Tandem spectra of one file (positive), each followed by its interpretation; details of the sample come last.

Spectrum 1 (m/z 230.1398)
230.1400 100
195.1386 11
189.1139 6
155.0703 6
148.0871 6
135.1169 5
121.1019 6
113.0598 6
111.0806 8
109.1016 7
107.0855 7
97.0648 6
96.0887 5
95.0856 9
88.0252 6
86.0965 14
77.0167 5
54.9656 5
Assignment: Ion formula probably C12H16N5+. This spectrum alone may not be enough to confirm it. RT 306 s.

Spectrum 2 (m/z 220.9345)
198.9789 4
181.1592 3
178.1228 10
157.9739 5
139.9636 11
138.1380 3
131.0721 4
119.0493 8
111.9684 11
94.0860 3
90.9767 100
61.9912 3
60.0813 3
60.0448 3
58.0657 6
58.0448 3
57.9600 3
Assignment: Likely inorganic or metal-containing ion. Estimated probability 0.80. RT 303 s.

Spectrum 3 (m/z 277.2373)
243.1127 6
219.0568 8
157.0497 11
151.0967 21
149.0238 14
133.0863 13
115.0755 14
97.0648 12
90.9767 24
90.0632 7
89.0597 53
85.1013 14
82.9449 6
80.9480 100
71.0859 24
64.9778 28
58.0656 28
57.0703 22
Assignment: Composition C15H33O4+; not identified further. Much of the strong signal is not assigned to this ion. RT 304 s.
